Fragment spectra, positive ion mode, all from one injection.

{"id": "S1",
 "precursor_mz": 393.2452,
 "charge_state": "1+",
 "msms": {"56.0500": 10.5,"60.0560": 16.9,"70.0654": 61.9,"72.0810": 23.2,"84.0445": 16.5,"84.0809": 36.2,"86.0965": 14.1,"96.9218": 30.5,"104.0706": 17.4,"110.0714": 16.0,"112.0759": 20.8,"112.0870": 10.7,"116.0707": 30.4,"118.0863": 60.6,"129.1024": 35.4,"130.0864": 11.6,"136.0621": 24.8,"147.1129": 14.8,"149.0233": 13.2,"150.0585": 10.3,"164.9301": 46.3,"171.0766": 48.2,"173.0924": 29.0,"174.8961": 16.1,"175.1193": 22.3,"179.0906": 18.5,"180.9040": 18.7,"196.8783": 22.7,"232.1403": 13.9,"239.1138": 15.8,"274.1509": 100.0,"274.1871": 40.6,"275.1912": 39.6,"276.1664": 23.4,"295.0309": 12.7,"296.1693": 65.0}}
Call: Low-mass fragments fit 173.0924 C7H13N2O3+, 171.0766 C7H11N2O3+, 147.1129 C6H15N2O2+, 136.0621 C5H6N5+, 130.0864 C6H12NO2+, 129.1024 C6H13N2O+, 118.0863 C5H12NO2+, 116.0707 C5H10NO2+, 112.0870 C5H10N3+, 112.0759 C6H10NO+, 110.0714 C5H8N3+, 104.0706 C4H10NO2+, 86.0965 C5H12N+, 84.0809 C5H10N+, 84.0445 C4H6NO+, 72.0810 C4H10N+, 70.0654 C4H8N+, 56.0500 C3H6N+. Commonly read as 136.0621 (protonated adenine), 110.0714 (histidine immonium), 84.0809 (lysine or pipecolate immonium), though other structures fit. Formula candidates: C15H33N6O6+ (77% of fragment height). Retention time: 0.3 min.

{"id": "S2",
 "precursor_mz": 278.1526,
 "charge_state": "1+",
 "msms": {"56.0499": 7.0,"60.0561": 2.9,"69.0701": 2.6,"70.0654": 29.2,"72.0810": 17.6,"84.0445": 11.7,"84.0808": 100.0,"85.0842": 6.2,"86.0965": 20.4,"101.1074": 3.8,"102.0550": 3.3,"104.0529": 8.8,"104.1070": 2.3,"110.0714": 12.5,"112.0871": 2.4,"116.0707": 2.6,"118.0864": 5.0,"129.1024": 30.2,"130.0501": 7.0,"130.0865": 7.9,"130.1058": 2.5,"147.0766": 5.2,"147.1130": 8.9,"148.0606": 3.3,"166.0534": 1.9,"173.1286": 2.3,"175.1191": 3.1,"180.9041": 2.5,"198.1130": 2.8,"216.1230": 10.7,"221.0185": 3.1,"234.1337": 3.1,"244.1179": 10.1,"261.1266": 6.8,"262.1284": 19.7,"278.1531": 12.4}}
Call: Tentative composition C11H24N3O3S+. Likely class: Carboxylic acids and derivatives. A better scan would help confirm this. (p = 0.81). Retention time: 0.3 min.
Assigned peaks: 278.1531 C11H24N3O3S+ precursor; 261.1266 C11H21N2O3S+ loss of NH3; 147.1130 C6H15N2O2+; 147.0766 C5H11N2O3+; 130.0865 C6H12NO2+; 130.0501 C5H8NO3+; 129.1024 C6H13N2O+; 118.0864 C5H12NO2+; 110.0714 C5H8N3+; 104.0529 C4H10NS+; 86.0965 C5H12N+; 84.0808 C5H10N+; 84.0445 C4H6NO+; 72.0810 C4H10N+; 70.0654 C4H8N+; 56.0499 C3H6N+
Possible structures for C11H23N3O3S [M+H]+ (probability): methionyllysine, CSCCC(N)C(=O)NC(CCCCN)C(=O)O, p=10%; Lys-Met, CSCCC(NC(=O)C(N)CCCCN)C(=O)O, p=6%; not listed, p=84%

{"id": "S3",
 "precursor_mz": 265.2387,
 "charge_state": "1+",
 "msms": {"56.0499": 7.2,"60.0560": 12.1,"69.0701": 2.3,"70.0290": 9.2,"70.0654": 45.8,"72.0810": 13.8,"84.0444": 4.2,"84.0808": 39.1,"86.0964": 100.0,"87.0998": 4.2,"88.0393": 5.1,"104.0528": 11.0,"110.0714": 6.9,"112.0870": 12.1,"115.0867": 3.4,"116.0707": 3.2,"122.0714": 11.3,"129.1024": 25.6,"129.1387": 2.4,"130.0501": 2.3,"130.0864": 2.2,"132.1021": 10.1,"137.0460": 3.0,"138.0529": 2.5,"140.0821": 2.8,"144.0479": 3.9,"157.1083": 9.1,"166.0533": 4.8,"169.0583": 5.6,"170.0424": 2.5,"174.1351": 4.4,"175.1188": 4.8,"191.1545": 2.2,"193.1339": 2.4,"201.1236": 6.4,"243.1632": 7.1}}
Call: Low-mass fragments fit 122.0714 C6H8N3+, 112.0870 C5H10N3+, 110.0714 C5H8N3+, 86.0964 C5H12N+, 84.0808 C5H10N+, 72.0810 C4H10N+, 70.0654 C4H8N+, 56.0499 C3H6N+. Commonly read as 86.0964 (leucine or isoleucine immonium), 84.0808 (lysine or pipecolate immonium), 70.0654 (proline immonium), though other structures fit. Formula candidates: C15H29N4+ (57% of fragment height). Retention time: 0.3 min.

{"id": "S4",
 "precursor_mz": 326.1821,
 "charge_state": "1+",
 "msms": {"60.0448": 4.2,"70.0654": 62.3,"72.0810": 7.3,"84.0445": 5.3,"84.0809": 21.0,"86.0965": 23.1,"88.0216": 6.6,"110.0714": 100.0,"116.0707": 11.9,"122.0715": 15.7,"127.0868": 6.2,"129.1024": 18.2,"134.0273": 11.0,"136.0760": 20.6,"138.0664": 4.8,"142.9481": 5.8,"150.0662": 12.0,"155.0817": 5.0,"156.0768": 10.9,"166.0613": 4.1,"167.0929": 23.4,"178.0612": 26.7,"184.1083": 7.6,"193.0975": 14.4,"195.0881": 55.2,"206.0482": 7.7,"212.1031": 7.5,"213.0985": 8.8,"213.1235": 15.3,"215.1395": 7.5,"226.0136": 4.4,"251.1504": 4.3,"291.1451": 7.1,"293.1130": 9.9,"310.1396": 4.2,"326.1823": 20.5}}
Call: C14H24N5O4+; most likely C14H23N5O4 as [M+H]+. No structure assigned. Likely class: Polypeptides. (p = 0.93). Retention time: 0.3 min.
Assigned peaks: 326.1823 C14H24N5O4+ precursor; 291.1451 C14H19N4O3+ loss of H2O + NH3; 251.1504 C12H19N4O2+ loss of C2H5NO2; 215.1395 C10H19N2O3+; 213.1235 C10H17N2O3+; 213.0985 C8H13N4O3+; 212.1031 C9H14N3O3+; 195.0881 C8H11N4O2+; 193.0975 C10H13N2O2+; 184.1083 C8H14N3O2+; 178.0612 C8H8N3O2+; 167.0929 C7H11N4O+; 166.0613 C7H8N3O2+; 156.0768 C6H10N3O2+; 155.0817 C7H11N2O2+; 150.0662 C7H8N3O+; 138.0664 C6H8N3O+; 136.0760 C8H10NO+; 129.1024 C6H13N2O+; 127.0868 C6H11N2O+; 122.0715 C6H8N3+; 116.0707 C5H10NO2+; 110.0714 C5H8N3+; 86.0965 C5H12N+; 84.0809 C5H10N+; 84.0445 C4H6NO+; 72.0810 C4H10N+; 70.0654 C4H8N+; 60.0448 C2H6NO+
Possible structures for C14H23N5O4 [M+H]+ (probability): CC(C)CC(NC(=O)CNC(=O)C(N)Cc1cnc[nH]1)C(=O)O, p=6%; CCC(C)C(NC(=O)CNC(=O)C(N)Cc1cnc[nH]1)C(=O)O, p=5%; not listed, p=89%

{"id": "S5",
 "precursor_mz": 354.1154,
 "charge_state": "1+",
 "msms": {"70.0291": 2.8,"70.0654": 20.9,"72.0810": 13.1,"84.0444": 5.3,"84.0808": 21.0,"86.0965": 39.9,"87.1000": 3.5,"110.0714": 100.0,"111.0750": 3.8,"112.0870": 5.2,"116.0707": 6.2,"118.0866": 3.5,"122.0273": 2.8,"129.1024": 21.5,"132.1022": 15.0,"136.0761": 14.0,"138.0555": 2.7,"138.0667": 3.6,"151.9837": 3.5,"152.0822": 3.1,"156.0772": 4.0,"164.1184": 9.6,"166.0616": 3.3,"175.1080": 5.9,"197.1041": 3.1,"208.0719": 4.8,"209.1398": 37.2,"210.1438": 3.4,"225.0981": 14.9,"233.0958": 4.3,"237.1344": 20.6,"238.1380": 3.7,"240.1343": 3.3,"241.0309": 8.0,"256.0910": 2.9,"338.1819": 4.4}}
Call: Low-mass fragments fit 136.0761 C8H10NO+, 132.1022 C6H14NO2+, 129.1024 C6H13N2O+, 116.0707 C5H10NO2+, 112.0870 C5H10N3+, 110.0714 C5H8N3+, 86.0965 C5H12N+, 84.0808 C5H10N+, 84.0444 C4H6NO+, 72.0810 C4H10N+, 70.0654 C4H8N+. Commonly read as 110.0714 (histidine immonium), 86.0965 (leucine or isoleucine immonium), 84.0808 (lysine or pipecolate immonium), though other structures fit. Retention time: 0.4 min.

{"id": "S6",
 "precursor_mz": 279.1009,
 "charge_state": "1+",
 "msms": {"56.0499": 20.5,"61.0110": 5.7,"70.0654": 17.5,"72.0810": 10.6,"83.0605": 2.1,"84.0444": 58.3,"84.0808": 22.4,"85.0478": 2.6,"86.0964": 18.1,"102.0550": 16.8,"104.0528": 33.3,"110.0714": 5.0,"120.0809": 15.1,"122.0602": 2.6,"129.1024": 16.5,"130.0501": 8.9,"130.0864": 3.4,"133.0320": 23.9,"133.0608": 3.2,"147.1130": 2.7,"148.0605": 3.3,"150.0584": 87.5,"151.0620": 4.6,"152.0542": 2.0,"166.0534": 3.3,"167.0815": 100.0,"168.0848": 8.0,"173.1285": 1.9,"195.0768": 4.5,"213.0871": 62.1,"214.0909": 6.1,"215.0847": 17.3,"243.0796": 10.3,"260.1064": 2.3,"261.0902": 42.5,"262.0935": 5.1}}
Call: [M+H]+ of C10H18N2O5S; a weak lead is Glu-Met, CSCCC(NC(=O)C(N)CCC(=O)O)C(=O)O or something close to it. Likely class: Carboxylic acids and derivatives. (p = 0.52). Retention time: 0.4 min.
Assigned peaks: 261.0902 C10H17N2O4S+ loss of H2O; 243.0796 C10H15N2O3S+ loss of 2 H2O; 215.0847 C9H15N2O2S+ loss of CH2O2 + H2O; 213.0871 C9H13N2O4+ loss of CH6OS; 195.0768 C9H11N2O3+ loss of CH8O2S; 167.0815 C8H11N2O2+; 150.0584 C5H12NO2S+; 133.0320 C5H9O2S+; 130.0501 C5H8NO3+; 129.1024 C6H13N2O+; 120.0809 C8H10N+; 104.0528 C4H10NS+; 102.0550 C4H8NO2+; 86.0964 C5H12N+; 84.0808 C5H10N+; 84.0444 C4H6NO+; 72.0810 C4H10N+; 70.0654 C4H8N+; 61.0110 C2H5S+; 56.0499 C3H6N+
Possible structures for C10H18N2O5S [M+H]+ (probability): Glu-Met, CSCCC(NC(=O)C(N)CCC(=O)O)C(=O)O, p=52%; gamma-Glutamylmethionine, CSCCC(NC(=O)CCC(N)C(=O)O)C(=O)O, p=5%; not listed, p=43%

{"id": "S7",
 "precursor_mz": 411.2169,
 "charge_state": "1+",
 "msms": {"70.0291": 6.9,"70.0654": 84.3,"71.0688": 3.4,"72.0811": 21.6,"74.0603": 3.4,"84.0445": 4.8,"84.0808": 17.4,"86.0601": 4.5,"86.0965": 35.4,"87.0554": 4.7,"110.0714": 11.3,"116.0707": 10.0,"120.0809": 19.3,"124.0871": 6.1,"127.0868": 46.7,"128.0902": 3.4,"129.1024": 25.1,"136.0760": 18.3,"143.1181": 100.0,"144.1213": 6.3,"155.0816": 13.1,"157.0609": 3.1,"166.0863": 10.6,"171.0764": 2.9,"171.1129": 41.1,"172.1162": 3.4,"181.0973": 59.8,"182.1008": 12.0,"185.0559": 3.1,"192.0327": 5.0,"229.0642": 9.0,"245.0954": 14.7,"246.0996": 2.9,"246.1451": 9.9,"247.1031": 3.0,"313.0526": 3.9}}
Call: Low-mass fragments fit 171.1129 C8H15N2O2+, 155.0816 C7H11N2O2+, 143.1181 C7H15N2O+, 136.0760 C8H10NO+, 129.1024 C6H13N2O+, 127.0868 C6H11N2O+, 124.0871 C6H10N3+, 120.0809 C8H10N+, 116.0707 C5H10NO2+, 110.0714 C5H8N3+, 86.0965 C5H12N+, 84.0808 C5H10N+, 72.0811 C4H10N+, 70.0654 C4H8N+, 70.0291 C3H4NO+. Commonly read as 136.0760 (tyrosine immonium), 120.0809 (phenylalanine immonium), 86.0965 (leucine or isoleucine immonium), though other structures fit. Retention time: 0.5 min.

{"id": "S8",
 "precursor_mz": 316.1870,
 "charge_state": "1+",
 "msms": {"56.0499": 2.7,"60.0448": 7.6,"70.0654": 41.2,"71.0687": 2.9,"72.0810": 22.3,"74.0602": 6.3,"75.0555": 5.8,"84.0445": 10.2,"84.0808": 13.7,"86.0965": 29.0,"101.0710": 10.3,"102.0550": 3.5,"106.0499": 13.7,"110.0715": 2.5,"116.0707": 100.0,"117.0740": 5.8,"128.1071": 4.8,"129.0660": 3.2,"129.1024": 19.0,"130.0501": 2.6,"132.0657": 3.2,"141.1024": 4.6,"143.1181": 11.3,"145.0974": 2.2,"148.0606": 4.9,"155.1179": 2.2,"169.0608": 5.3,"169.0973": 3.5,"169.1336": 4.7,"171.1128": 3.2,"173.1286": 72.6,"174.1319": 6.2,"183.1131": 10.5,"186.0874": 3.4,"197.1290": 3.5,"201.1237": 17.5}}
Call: C14H26N3O5+; most likely C14H25N3O5 as [M+H]+. No structure assigned. Likely class: Carboxylic acids and derivatives. (p = 0.93). Retention time: 0.6 min.
Assigned peaks: 201.1237 C9H17N2O3+; 183.1131 C9H15N2O2+; 173.1286 C8H17N2O2+; 169.1336 C9H17N2O+; 169.0608 C7H9N2O3+; 148.0606 C5H10NO4+; 143.1181 C7H15N2O+; 141.1024 C7H13N2O+; 129.1024 C6H13N2O+; 128.1071 C7H14NO+; 116.0707 C5H10NO2+; 106.0499 C3H8NO3+; 101.0710 C4H9N2O+; 86.0965 C5H12N+; 84.0808 C5H10N+; 84.0445 C4H6NO+; 75.0555 C2H7N2O+; 74.0602 C3H8NO+; 72.0810 C4H10N+; 70.0654 C4H8N+; 60.0448 C2H6NO+
Possible structures for C14H25N3O5 [M+H]+ (probability): Ser-Ile-Pro, CCC(C)C(NC(=O)C(N)CO)C(=O)N1CCCC1C(=O)O, p=22%; Ser-Leu-Pro, CC(C)CC(NC(=O)C(N)CO)C(=O)N1CCCC1C(=O)O, p=17%; not listed, p=61%

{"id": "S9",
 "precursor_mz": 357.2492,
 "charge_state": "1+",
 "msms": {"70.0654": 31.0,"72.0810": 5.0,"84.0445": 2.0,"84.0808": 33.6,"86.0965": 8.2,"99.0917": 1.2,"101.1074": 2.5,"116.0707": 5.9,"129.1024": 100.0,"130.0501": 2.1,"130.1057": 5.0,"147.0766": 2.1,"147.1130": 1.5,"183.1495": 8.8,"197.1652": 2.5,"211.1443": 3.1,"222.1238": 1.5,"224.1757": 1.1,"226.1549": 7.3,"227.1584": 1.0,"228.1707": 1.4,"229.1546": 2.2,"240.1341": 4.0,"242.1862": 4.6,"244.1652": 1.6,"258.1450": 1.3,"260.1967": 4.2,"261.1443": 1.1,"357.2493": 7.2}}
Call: [M+H]+ of C17H32N4O4; a weak lead is Lys-Leu-Pro, CC(C)CC(NC(=O)C(N)CCCCN)C(=O)N1CCCC1C(=O)O or something close to it. Likely class: Carboxylic acids and derivatives. (p = 0.51). Retention time: 0.6 min.
Assigned peaks: 357.2493 C17H33N4O4+ precursor; 260.1967 C12H26N3O3+ loss of C5H7NO; 242.1862 C12H24N3O2+; 226.1549 C11H20N3O2+; 183.1495 C10H19N2O+; 129.1024 C6H13N2O+; 116.0707 C5H10NO2+; 86.0965 C5H12N+; 84.0808 C5H10N+; 72.0810 C4H10N+; 70.0654 C4H8N+
Possible structures for C17H32N4O4 [M+H]+ (probability): Lys-Leu-Pro, CC(C)CC(NC(=O)C(N)CCCCN)C(=O)N1CCCC1C(=O)O, p=22%; Lys-Ile-Pro, CCC(C)C(NC(=O)C(N)CCCCN)C(=O)N1CCCC1C(=O)O, p=15%; not listed, p=63%

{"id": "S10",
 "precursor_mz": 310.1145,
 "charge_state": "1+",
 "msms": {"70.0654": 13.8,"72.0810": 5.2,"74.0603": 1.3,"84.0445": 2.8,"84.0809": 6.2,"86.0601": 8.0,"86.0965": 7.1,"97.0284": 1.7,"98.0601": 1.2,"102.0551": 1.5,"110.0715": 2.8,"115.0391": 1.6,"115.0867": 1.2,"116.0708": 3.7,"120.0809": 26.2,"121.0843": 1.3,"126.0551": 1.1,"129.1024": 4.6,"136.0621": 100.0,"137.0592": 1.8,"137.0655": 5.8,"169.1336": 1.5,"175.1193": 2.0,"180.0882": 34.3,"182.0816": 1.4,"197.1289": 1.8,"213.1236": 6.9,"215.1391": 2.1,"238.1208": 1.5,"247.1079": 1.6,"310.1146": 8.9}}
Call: Tentative composition C12H16N5O5+. (p = 0.67). Retention time: 0.6 min.
Assigned peaks: 310.1146 C12H16N5O5+ precursor; 180.0882 C7H10N5O+; 136.0621 C5H6N5+; 129.1024 C6H13N2O+; 120.0809 C8H10N+; 86.0965 C5H12N+; 86.0601 C4H8NO+; 84.0809 C5H10N+; 72.0810 C4H10N+; 70.0654 C4H8N+
Possible structures for C12H15N5O5 [M+H]+ (probability): CC(=O)OCC1OC(n2cnc3c(N)ncnc32)C(O)C1O, p=10%; CC(=O)Nc1ncnc2c1ncn2C1OC(CO)C(O)C1O, p=3%; not listed, p=87%

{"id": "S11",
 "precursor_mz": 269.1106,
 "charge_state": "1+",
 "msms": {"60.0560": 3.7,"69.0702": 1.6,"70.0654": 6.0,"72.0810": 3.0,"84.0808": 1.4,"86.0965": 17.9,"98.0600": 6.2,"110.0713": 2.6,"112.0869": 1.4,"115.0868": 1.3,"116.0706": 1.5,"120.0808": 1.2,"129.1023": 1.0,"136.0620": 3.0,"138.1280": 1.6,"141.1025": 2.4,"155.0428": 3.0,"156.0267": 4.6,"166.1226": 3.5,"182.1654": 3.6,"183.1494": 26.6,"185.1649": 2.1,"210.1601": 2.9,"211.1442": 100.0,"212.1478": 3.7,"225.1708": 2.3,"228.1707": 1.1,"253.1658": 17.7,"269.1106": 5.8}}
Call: C10H18N2NaO5+; most likely C10H18N2O5 as [M+Na]+. No structure assigned. Much of the strong signal is not assigned to this ion. Retention time: 0.7 min.

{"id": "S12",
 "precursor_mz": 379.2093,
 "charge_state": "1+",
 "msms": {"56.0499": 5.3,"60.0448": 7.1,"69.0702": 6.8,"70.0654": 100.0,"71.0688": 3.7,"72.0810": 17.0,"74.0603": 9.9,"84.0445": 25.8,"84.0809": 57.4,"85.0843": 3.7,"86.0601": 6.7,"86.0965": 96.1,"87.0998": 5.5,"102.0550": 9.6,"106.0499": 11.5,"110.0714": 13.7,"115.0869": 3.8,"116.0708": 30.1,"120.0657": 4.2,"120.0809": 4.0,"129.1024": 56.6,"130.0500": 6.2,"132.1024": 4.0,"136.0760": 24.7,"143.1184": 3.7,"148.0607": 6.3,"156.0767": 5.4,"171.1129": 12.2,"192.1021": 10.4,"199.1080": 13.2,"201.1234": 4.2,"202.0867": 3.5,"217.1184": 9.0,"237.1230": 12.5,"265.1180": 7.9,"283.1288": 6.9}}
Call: [M+H]+ of C17H26N6O4; a weak lead is Arg-Gly-Phe, NC(N)=NCCCC(N)C(=O)NCC(=O)NC(Cc1ccccc1)C(=O)O or something close to it. A better scan would help confirm this. (p = 0.55). Retention time: 0.8 min.
Assigned peaks: 265.1180 C13H17N2O4+; 237.1230 C12H17N2O3+; 217.1184 C9H17N2O4+; 201.1234 C9H17N2O3+; 199.1080 C9H15N2O3+; 192.1021 C11H14NO2+; 171.1129 C8H15N2O2+; 156.0767 C6H10N3O2+; 148.0607 C5H10NO4+; 136.0760 C8H10NO+; 132.1024 C6H14NO2+; 130.0500 C5H8NO3+; 129.1024 C6H13N2O+; 120.0657 C4H10NO3+; 116.0708 C5H10NO2+; 110.0714 C5H8N3+; 106.0499 C3H8NO3+; 102.0550 C4H8NO2+; 86.0965 C5H12N+; 86.0601 C4H8NO+; 84.0809 C5H10N+; 84.0445 C4H6NO+; 74.0603 C3H8NO+; 72.0810 C4H10N+; 70.0654 C4H8N+; 69.0702 C5H9+; 60.0448 C2H6NO+; 56.0499 C3H6N+
Possible structures for C17H26N6O4 [M+H]+ (probability): Arg-Gly-Phe, NC(N)=NCCCC(N)C(=O)NCC(=O)NC(Cc1ccccc1)C(=O)O, p=55%; not listed, p=45%

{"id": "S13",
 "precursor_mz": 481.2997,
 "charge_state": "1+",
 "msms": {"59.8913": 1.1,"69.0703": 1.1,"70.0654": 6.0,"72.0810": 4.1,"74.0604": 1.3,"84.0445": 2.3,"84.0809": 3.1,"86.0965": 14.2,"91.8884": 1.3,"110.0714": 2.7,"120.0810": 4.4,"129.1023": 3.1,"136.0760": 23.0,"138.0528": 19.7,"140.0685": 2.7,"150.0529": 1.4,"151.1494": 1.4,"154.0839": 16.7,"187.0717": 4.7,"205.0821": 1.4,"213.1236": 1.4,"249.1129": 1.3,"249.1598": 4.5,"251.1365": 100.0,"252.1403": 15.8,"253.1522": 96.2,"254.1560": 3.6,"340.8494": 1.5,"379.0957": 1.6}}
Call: Low-mass fragments fit 136.0760 C8H10NO+, 86.0965 C5H12N+, 70.0654 C4H8N+. Commonly read as 136.0760 (tyrosine immonium), though other structures fit. Retention time: 1.1 min.

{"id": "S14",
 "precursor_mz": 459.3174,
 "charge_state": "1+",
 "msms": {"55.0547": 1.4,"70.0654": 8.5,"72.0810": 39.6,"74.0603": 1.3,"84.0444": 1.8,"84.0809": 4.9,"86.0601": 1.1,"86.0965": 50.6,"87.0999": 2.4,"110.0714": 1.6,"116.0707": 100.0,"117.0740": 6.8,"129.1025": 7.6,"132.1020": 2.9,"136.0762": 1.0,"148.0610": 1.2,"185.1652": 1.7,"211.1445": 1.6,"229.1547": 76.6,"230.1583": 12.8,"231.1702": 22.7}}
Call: Tentative composition C22H43N4O6+. The call may need more than this one scan. (p = 0.76). Retention time: 1.1 min.
Assigned peaks: 231.1702 C11H23N2O3+; 229.1547 C11H21N2O3+; 129.1025 C6H13N2O+; 116.0707 C5H10NO2+; 86.0965 C5H12N+; 84.0809 C5H10N+; 72.0810 C4H10N+; 70.0654 C4H8N+

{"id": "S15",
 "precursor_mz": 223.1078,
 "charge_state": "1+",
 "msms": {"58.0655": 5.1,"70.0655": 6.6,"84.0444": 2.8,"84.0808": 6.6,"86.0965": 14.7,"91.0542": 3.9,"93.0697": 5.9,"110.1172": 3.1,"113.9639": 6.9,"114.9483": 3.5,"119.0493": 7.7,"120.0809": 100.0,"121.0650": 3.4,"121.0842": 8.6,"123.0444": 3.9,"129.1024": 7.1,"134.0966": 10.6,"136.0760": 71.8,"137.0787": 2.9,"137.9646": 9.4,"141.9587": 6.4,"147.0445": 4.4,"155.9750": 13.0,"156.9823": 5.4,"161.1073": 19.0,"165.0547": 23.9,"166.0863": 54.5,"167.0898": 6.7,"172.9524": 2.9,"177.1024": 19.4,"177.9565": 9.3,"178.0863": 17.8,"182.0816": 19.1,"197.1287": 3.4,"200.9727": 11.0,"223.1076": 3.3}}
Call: [M+H]+ of C11H14N2O3; a weak lead is Glycyl-phenylalanine, NCC(=O)NC(Cc1ccccc1)C(=O)O or something close to it. Likely class: Carboxylic acids and derivatives. (p = 0.58). Retention time: 1.3 min.
Assigned peaks: 223.1076 C11H15N2O3+ precursor; 182.0816 C9H12NO3+ loss of C2H3N; 178.0863 C10H12NO2+ loss of CH3NO; 177.1024 C10H13N2O+ loss of CH2O2; 166.0863 C9H12NO2+ loss of C2H3NO; 165.0547 C9H9O3+ loss of C2H6N2; 161.1073 C10H13N2+ loss of CH2O3; 147.0445 C9H7O2+ loss of C2H8N2O; 136.0760 C8H10NO+ loss of C3H5NO2; 134.0966 C9H12N+ loss of C2H3NO3; 120.0809 C8H10N+; 119.0493 C8H7O+; 93.0697 C7H9+; 86.0965 C5H12N+; 84.0808 C5H10N+; 70.0655 C4H8N+; 58.0655 C3H8N+
Possible structures for C11H14N2O3 [M+H]+ (probability): Glycyl-phenylalanine, NCC(=O)NC(Cc1ccccc1)C(=O)O, p=35%; not listed, p=65%

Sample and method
Organism: Bacteroides massiliensis
Acquired on: Q Exactive
Preparation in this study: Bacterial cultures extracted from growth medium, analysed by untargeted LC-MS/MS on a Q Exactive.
Treatment: bile acids added
Material: bacterial culture
Time: 72 h
Strain: G000312445 | Phocaeicola massiliensis B84634 = Timone 84634 = DSM 17679 = JCM 13223
Study: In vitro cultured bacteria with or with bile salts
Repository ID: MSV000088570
